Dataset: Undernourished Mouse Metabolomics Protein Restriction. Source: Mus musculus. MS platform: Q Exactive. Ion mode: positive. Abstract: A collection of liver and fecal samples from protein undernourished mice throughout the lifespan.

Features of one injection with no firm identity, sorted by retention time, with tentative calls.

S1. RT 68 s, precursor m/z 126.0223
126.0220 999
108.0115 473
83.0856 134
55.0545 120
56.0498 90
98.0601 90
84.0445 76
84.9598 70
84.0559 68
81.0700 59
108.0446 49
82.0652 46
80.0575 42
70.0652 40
[M+H]+ of C2H7NO3S, probably Taurine, NCCS(=O)(=O)O.

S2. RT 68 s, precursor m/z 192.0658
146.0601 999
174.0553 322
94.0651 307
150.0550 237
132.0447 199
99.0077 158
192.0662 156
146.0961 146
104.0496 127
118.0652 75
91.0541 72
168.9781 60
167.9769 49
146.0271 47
Likely formula C10H9NO3 ([M+H]+, ion C10H10NO3+).
Annotated peaks: 91.0541 C7H7+ | 94.0651 C6H8N+ | 99.0077 C4H3O3+ | 104.0496 C7H6N+ | 118.0652 C8H8N+ | 132.0447 C8H6NO+ | 146.0601 C9H8NO+ | 150.0550 C8H8NO2+ | 174.0553 C10H8NO2+ | 192.0662 precursor

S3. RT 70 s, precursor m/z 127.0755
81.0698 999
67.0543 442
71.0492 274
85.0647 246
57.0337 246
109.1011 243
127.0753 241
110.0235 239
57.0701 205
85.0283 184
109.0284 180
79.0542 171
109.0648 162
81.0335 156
Likely formula C7H10O2 ([M+H]+, ion C7H11O2+).
Annotated peaks: 57.0337 C3H5O+ | 57.0701 C4H9+ | 67.0543 C5H7+ | 71.0492 C4H7O+ | 79.0542 C6H7+ | 81.0335 C5H5O+ | 81.0698 C6H9+ | 85.0283 C4H5O2+ | 85.0647 C5H9O+ | 109.0648 C7H9O+ | 127.0753 precursor

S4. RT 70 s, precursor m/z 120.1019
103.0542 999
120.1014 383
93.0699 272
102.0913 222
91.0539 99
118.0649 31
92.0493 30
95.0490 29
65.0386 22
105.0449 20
Tentative composition C5H14NO2+. This spectrum alone may not be enough to confirm it.

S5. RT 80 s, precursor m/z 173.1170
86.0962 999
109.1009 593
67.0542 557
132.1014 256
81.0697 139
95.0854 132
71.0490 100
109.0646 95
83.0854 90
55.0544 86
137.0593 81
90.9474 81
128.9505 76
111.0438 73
Mass differences fit CH2O2 + H2O to 109.1009. By mass alone: 132.1014 C6H14NO2+, 109.1009 C8H13+, 95.0854 C7H11+, 83.0854 C6H11+, 81.0697 C6H9+, 71.0490 C4H7O+, 67.0542 C5H7+, 55.0544 C4H7+.

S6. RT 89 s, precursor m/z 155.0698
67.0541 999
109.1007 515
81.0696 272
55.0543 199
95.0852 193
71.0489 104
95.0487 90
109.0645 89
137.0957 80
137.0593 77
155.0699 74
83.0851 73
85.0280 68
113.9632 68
Likely formula C8H10O3 ([M+H]+, ion C8H11O3+).
Annotated peaks: 55.0543 C4H7+ | 67.0541 C5H7+ | 71.0489 C4H7O+ | 81.0696 C6H9+ | 83.0851 C6H11+ | 85.0280 C4H5O2+ | 95.0487 C6H7O+ | 109.0645 C7H9O+ | 137.0593 C8H9O2+ | 155.0699 precursor

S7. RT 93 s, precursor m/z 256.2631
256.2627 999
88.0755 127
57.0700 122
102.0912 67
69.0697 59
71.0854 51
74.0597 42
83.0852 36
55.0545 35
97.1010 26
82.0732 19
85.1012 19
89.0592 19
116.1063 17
Likely Palmitamide, CCCCCCCCCCCCCCCC(N)=O or a close isomer (C16H33NO, [M+H]+). Likely class: Fatty Acyls.
Annotated peaks: 55.0545 C4H7+ | 57.0700 C4H9+ | 69.0697 C5H9+ | 71.0854 C5H11+ | 74.0597 C3H8NO+ | 83.0852 C6H11+ | 85.1012 C6H13+ | 88.0755 C4H10NO+ | 97.1010 C7H13+ | 102.0912 C5H12NO+ | 116.1063 C6H14NO+ | 256.2627 precursor
Ranked candidates for C16H33NO [M+H]+: Palmitamide, CCCCCCCCCCCCCCCC(N)=O, p=0.85 | something else, p=0.15

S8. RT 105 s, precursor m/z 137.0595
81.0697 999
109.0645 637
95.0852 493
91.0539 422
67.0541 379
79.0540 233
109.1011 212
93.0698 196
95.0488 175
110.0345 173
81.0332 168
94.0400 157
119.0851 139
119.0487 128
Likely formula C8H8O2 ([M+H]+, ion C8H9O2+).
Annotated peaks: 67.0541 C5H7+ | 79.0540 C6H7+ | 81.0332 C5H5O+ | 81.0697 C6H9+ | 91.0539 C7H7+ | 93.0698 C7H9+ | 95.0488 C6H7O+ | 109.0645 C7H9O+ | 119.0487 C8H7O+
Ranked candidates for C8H8O2 [M+H]+: Phenylacetic acid, O=C(O)Cc1ccccc1, p=0.10 | 4-Hydroxyphenylacetaldehyde, O=CCc1ccc(O)cc1, p=0.04 | something else, p=0.86

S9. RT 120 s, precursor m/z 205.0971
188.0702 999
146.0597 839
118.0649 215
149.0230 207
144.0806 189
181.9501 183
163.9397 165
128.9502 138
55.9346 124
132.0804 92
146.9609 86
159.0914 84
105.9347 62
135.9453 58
[M+H]+ of C11H12N2O2, probably Tryptophan, NC(Cc1c[nH]c2ccccc12)C(=O)O.
Annotated peaks: 118.0649 C8H8N+ (piece *c1c[nH]c2ccccc12) | 132.0804 C9H10N+ (piece *Cc1c[nH]c2ccccc12) | 144.0806 C10H10N+ | 146.0597 C9H8NO+ | 159.0914 C10H11N2+ tryptophan immonium | 188.0702 C11H10NO2+
Ranked candidates for C11H12N2O2 [M+H]+: Tryptophan, NC(Cc1c[nH]c2ccccc12)C(=O)O, p=0.84 | something else, p=0.16

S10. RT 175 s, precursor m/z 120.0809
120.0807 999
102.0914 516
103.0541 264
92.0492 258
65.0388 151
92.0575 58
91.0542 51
Composition C8H10N+; not identified further.
Annotated peaks: 65.0388 C5H5+ | 91.0542 C7H7+ | 92.0492 C6H6N+ | 103.0541 C8H7+ | 120.0807 precursor

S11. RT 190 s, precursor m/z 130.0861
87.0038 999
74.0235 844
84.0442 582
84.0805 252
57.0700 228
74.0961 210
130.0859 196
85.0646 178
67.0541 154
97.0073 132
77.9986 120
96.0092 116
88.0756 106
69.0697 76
Composition C6H12NO2+; not identified further.
Annotated peaks: 57.0700 C4H9+ | 67.0541 C5H7+ | 69.0697 C5H9+ | 74.0235 C2H4NO2+ | 74.0961 C4H12N+ | 84.0442 C4H6NO+ | 84.0805 C5H10N+ | 85.0646 C5H9O+ | 88.0756 C4H10NO+ | 130.0859 precursor

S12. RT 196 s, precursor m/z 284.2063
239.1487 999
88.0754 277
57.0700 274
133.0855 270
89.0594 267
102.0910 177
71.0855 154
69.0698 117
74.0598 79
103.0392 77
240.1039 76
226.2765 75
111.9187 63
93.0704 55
Tentative composition C12H30NO6+. This spectrum alone may not be enough to confirm it.
Annotated peaks: 57.0700 C4H9+ | 69.0698 C5H9+ | 71.0855 C5H11+ | 89.0594 C4H9O2+ | 93.0704 C7H9+ | 103.0392 C4H7O3+ | 133.0855 C6H13O3+ | 239.1487 C10H23O6+

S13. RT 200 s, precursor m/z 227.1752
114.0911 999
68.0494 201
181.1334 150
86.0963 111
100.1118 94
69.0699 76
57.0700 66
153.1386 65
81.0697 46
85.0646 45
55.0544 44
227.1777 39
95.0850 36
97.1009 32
Composition C12H23N2O2+; not identified further. A better scan would help confirm this.
Annotated peaks: 55.0544 C4H7+ | 57.0700 C4H9+ | 68.0494 C4H6N+ | 69.0699 C5H9+ | 81.0697 C6H9+ | 85.0646 C5H9O+ | 86.0963 C5H12N+ | 100.1118 C6H14N+ | 114.0911 C6H12NO+ | 153.1386 C9H17N2+ | 181.1334 C10H17N2O+

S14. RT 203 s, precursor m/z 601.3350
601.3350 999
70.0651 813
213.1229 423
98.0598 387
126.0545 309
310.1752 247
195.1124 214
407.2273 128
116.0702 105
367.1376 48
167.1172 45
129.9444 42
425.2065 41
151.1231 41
Likely O=C(O)C1CCCN1C(=O)C1CCCN1C(=O)C1CCCN1C(=O)C1CCCN1C(=O)C1CCCN1C(=O)C1CCCN1 or a close isomer (C30H44N6O7, [M+H]+).
Annotated peaks: 70.0651 C4H8N+ | 98.0598 C5H8NO+ | 116.0702 C5H10NO2+ | 126.0545 C6H8NO2+ | 151.1231 C9H15N2+ | 167.1172 C9H15N2O+ | 195.1124 C10H15N2O2+ | 213.1229 C10H17N2O3+ | 310.1752 C15H24N3O4+ | 367.1376 C19H19N4O4+ | 407.2273 C20H31N4O5+ | 425.2065 C24H29N2O5+ | 601.3350 precursor
Ranked candidates for C30H44N6O7 [M+H]+: O=C(O)C1CCCN1C(=O)C1CCCN1C(=O)C1CCCN1C(=O)C1CCCN1C(=O)C1CCCN1C(=O)C1CCCN1, p=0.74 | something else, p=0.26

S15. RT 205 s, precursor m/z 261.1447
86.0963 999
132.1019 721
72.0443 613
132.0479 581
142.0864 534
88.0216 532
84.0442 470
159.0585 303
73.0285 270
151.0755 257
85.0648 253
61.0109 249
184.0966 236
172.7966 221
Tentatively gamma-Glutamylleucine, CC(C)CC(NC(=O)CCC(N)C(=O)O)C(=O)O or a related isomer (C11H20N2O5, [M+H]+). Likely class: Carboxylic acids and derivatives. A better scan would help confirm this.
Annotated peaks: 72.0443 C3H6NO+ | 73.0285 C3H5O2+ | 84.0442 C4H6NO+ | 85.0648 C5H9O+ | 86.0963 C5H12N+ | 132.1019 C6H14NO2+ | 142.0864 C7H12NO2+ | 151.0755 C9H11O2+ | 184.0966 C9H14NO3+
Ranked candidates for C11H20N2O5 [M+H]+: gamma-Glutamylleucine, CC(C)CC(NC(=O)CCC(N)C(=O)O)C(=O)O, p=0.37 | gamma-Glu-Ile, CCC(C)C(NC(=O)CCC(N)C(=O)O)C(=O)O, p=0.15 | 2-[[(4S)-4-amino-4-carboxybutanoyl]amino]hexanoic acid, CCCCC(NC(=O)CCC(N)C(=O)O)C(=O)O, p=0.04 | something else, p=0.44

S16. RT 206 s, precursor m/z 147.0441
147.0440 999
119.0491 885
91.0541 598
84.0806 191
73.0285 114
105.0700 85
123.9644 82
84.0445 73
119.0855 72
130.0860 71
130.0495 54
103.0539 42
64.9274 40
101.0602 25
Mass differences fit CO to 119.0491. By mass alone: 91.0541 C7H7+, 84.0806 C5H10N+, 84.0445 C4H6NO+.

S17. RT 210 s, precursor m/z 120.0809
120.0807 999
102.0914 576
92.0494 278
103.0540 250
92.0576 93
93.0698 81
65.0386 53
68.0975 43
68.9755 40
Composition C8H10N+; not identified further. A better scan would help confirm this.

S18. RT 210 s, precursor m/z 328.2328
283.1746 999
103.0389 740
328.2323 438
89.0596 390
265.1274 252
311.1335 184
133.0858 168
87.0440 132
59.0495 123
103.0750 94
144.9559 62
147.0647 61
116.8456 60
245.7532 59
Likely formula C14H30O7 ([M+NH4]+, ion C14H34NO7+).
Annotated peaks: 59.0495 C3H7O+ | 87.0440 C4H7O2+ | 89.0596 C4H9O2+ | 103.0389 C4H7O3+ | 103.0750 C5H11O2+ | 133.0858 C6H13O3+ | 147.0647 C6H11O4+ | 283.1746 C12H27O7+ | 328.2323 precursor
Ranked candidates for C14H30O7 [M+NH4]+: CCOCCOCCOCCOCCOCCOCCO, p=0.38 | CCC(O)COCCOCCOCCOCCOCCO, p=0.04 | something else, p=0.58

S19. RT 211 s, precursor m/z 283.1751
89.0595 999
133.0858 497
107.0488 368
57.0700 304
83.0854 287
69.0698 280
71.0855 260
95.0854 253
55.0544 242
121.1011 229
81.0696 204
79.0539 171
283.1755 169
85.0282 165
[M+H]+ of C12H26O7, probably Hexaethylene glycol, OCCOCCOCCOCCOCCOCCO.
Annotated peaks: 55.0544 C4H7+ | 57.0700 C4H9+ | 69.0698 C5H9+ | 71.0855 C5H11+ | 79.0539 C6H7+ | 81.0696 C6H9+ | 83.0854 C6H11+ | 85.0282 C4H5O2+ | 89.0595 C4H9O2+ (piece *CCOCCO) | 95.0854 C7H11+ | 107.0488 C7H7O+ | 121.1011 C9H13+ | 133.0858 C6H13O3+ (piece *CCOCCOCCO) | 283.1755 precursor
Ranked candidates for C12H26O7 [M+H]+: Hexaethylene glycol, OCCOCCOCCOCCOCCOCCO, p=0.88 | something else, p=0.12

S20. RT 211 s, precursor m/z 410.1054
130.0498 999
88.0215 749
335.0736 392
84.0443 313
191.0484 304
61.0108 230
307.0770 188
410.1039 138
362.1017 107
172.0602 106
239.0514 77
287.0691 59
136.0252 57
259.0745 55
Likely formula C14H23N3O7S2 ([M+H]+, ion C14H24N3O7S2+).
Annotated peaks: 61.0108 C2H5S+ | 84.0443 C4H6NO+ | 88.0215 C3H6NS+ | 130.0498 C5H8NO3+ | 136.0252 C4H10NS2+ | 172.0602 C7H10NO4+ | 239.0514 C7H15N2O3S2+ | 259.0745 C10H15N2O4S+ | 287.0691 C11H15N2O5S+ | 307.0770 C11H19N2O4S2+ | 362.1017 C13H20N3O7S+ | 410.1039 precursor
Ranked candidates for C14H23N3O7S2 [M+H]+: CSCSCC(NC(=O)CCC(NC(C)=O)C(=O)O)C(=O)NCC(=O)O (in silico), p=0.20 | CSCSCC(NC(=O)C(CCC(=O)O)NC(C)=O)C(=O)NCC(=O)O, p=0.05 | something else, p=0.75

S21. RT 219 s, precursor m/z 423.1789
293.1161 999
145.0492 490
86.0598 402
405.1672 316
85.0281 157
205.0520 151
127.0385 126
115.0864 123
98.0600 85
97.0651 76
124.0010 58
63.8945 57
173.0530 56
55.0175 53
Tentatively CC(C)(CO)C(O)C(=O)NCCC(=O)NCCSC(=O)CC(O)CCC(=O)O (C17H30N2O8S, [M+H]+).
Annotated peaks: 55.0175 C3H3O+ | 85.0281 C4H5O2+ | 86.0598 C4H8NO+ | 97.0651 C6H9O+ | 98.0600 C5H8NO+ | 115.0864 C5H11N2O+ | 127.0385 C6H7O3+ | 145.0492 C6H9O4+ | 205.0520 C8H13O4S+ | 293.1161 C11H21N2O5S+ | 405.1672 C17H29N2O7S+
Ranked candidates for C17H30N2O8S [M+H]+: CC(C)(CO)C(O)C(=O)NCCC(=O)NCCSC(=O)CC(O)CCC(=O)O, p=0.62 | something else, p=0.38

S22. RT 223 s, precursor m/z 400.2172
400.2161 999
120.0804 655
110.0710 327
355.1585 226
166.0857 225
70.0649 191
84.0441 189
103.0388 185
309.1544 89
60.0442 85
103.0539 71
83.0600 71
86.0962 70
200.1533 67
Mass differences fit C2H7N to 355.1585, C3H9NO2 to 309.1544. By mass alone: 120.0804 C8H10N+, 110.0710 C5H8N3+, 103.0539 C8H7+, 103.0388 C4H7O3+, 86.0962 C5H12N+, 84.0441 C4H6NO+, 83.0600 C4H7N2+, 70.0649 C4H8N+, 60.0442 C2H6NO+.

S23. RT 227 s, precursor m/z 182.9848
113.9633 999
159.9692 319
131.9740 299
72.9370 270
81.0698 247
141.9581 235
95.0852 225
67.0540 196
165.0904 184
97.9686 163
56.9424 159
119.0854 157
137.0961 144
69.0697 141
Probably not a sample metabolite as such: iron adduct ion, FeC5H7N2O2+. A better scan would help confirm this.

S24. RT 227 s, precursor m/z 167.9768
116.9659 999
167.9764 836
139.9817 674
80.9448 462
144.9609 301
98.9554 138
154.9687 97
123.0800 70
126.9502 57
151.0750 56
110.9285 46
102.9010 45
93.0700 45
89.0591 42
Likely inorganic or metal-containing ion.

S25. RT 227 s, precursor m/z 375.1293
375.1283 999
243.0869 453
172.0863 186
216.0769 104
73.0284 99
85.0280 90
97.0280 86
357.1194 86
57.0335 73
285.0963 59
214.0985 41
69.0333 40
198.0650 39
Likely formula C17H18N4O6 ([M+H]+, ion C17H19N4O6+).
Annotated peaks: 57.0335 C3H5O+ | 69.0333 C4H5O+ | 73.0284 C3H5O2+ | 85.0280 C4H5O2+ | 97.0280 C5H5O2+ | 172.0863 C10H10N3+ | 198.0650 C11H8N3O+ | 216.0769 C11H10N3O2+ | 243.0869 C12H11N4O2+ | 285.0963 C14H13N4O3+ | 357.1194 C17H17N4O5+ | 375.1283 precursor
Ranked candidates for C17H18N4O6 [M+H]+: Vitamin B2 aldehyde, Cc1cc2nc3c(=O)[nH]c(=O)nc-3n(CC(O)C(O)C(O)C=O)c2cc1C, p=0.30 | Cc1cc2nc3c(=O)[nH]c(=O)nc-3n(CC3OC(O)C(O)C3O)c2cc1C, p=0.08 | something else, p=0.62

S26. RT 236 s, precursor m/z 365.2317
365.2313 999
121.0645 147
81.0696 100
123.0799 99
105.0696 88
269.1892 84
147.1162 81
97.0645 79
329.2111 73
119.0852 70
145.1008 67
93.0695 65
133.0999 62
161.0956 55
Mass differences fit 2 H2O to 329.2111. By mass alone: 147.1162 C11H15+, 145.1008 C11H13+, 123.0799 C8H11O+, 121.0645 C8H9O+, 119.0852 C9H11+, 105.0696 C8H9+, 97.0645 C6H9O+, 93.0695 C7H9+, 81.0696 C6H9+.

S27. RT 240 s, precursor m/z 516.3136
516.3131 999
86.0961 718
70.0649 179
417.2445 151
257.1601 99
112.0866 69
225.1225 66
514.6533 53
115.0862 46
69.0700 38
Likely formula C22H41N7O7 ([M+H]+, ion C22H42N7O7+).
Annotated peaks: 69.0700 C5H9+ | 70.0649 C4H8N+ | 86.0961 C5H12N+ | 112.0866 C5H10N3+ | 115.0862 C5H11N2O+ | 225.1225 C11H17N2O3+ | 257.1601 C11H21N4O3+ | 417.2445 C17H33N6O6+ | 516.3131 precursor

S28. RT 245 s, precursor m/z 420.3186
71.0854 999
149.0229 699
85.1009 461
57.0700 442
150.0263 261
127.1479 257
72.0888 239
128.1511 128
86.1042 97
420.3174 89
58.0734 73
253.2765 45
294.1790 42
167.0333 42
By mass alone: 127.1479 C9H19+, 85.1009 C6H13+, 71.0854 C5H11+, 57.0700 C4H9+.

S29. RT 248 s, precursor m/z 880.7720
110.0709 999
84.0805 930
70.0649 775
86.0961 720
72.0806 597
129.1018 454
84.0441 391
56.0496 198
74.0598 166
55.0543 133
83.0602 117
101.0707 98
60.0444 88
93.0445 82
By mass alone: 129.1018 C6H13N2O+, 110.0709 C5H8N3+, 101.0707 C4H9N2O+, 93.0445 C5H5N2+, 86.0961 C5H12N+, 84.0805 C5H10N+, 84.0441 C4H6NO+, 83.0602 C4H7N2+, 74.0598 C3H8NO+, 72.0806 C4H10N+, 70.0649 C4H8N+, 60.0444 C2H6NO+, 56.0496 C3H6N+, 55.0543 C4H7+.
